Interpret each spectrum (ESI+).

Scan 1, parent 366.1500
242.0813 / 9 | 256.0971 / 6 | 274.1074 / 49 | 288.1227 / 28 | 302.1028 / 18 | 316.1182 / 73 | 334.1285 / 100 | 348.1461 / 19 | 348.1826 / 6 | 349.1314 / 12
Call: Probably not a sample metabolite as such: calcium adduct ion, CaC13H30N2O5S+. (p = 0.66). Retention 4.2 min.

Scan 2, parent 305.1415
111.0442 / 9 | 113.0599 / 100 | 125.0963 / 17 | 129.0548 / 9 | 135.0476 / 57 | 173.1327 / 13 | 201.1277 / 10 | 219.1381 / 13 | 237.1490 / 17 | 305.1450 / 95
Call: Ranked ion formulas (unconfirmed): C14H25O5S+ 0.51. The first would be C14H24O5S as [M+H]+. If C14H25O5S+: assigned ions: 237.1490 C14H21O3+, 219.1381 C14H19O2+, 201.1277 C14H17O+, 173.1327 C13H17+, 135.0476 C5H11O2S+, 129.0548 C6H9O3+, 125.0963 C8H13O+, 113.0599 C6H9O2+, 111.0442 C6H7O2+. Retention 4.2 min.

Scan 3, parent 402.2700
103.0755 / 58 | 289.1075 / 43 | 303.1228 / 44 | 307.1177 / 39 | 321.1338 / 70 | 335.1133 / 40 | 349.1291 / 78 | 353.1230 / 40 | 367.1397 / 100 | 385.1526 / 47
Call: Composition C17H40NO9+; not identified further. Much of the strong signal is not assigned to this ion. Retention 4.2 min.

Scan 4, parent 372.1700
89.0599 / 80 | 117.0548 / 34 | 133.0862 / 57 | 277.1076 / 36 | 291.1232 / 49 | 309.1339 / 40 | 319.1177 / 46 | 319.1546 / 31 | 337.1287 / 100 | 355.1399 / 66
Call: Probably not a sample metabolite as such: calcium adduct ion, CaC16H30NO6+. (p = 0.80). Retention 4.2 min.

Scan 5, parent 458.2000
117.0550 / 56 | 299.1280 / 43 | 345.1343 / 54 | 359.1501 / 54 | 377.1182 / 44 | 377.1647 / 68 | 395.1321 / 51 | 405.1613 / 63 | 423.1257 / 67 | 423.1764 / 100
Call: Fragments with one fitting formula: 117.0550 C5H9O3+. Retention 4.3 min.

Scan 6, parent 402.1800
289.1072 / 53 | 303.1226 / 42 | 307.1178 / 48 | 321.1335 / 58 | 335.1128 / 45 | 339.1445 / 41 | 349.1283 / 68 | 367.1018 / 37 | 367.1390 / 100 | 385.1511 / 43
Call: Probably not a sample metabolite as such: calcium adduct ion, CaC17H32NO7+. (p = 0.85). Retention 4.3 min.

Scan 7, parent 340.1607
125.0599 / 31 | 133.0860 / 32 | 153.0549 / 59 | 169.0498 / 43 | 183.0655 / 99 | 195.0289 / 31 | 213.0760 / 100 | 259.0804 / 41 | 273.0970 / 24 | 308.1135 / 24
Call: Tentative composition C13H26NO9+. (p = 0.75). Retention 4.3 min.
Peaks:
  273.0970 C12H17O7+
  213.0760 C10H13O5+
  183.0655 C9H11O4+
  169.0498 C8H9O4+
  153.0549 C8H9O3+
  133.0860 C6H13O3+
  125.0599 C7H9O2+

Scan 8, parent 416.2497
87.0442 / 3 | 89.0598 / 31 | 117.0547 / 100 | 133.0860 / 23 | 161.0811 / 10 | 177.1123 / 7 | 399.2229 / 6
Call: Tentatively COC(=O)COCCOCCOCCOCCOCCOCCOCCO or a related isomer (C17H34O10, [M+NH4]+). Class: Carboxylic acids and derivatives. (p = 0.52). Retention 4.3 min.
Peaks:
  399.2229 C17H35O10+
  177.1123 C8H17O4+
  161.0811 C7H13O4+
  133.0860 C6H13O3+
  117.0547 C5H9O3+
  89.0598 C4H9O2+
Possible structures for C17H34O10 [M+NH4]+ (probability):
  COC(=O)COCCOCCOCCOCCOCCOCCOCCO 38%
  something else 62%

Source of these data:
Source given for the study: environmental samples
MS platform: Q Exactive
Extract: solid-phase extraction (PPL)
Material: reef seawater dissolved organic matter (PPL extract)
Setting: coral reef, Moorea
Dataset: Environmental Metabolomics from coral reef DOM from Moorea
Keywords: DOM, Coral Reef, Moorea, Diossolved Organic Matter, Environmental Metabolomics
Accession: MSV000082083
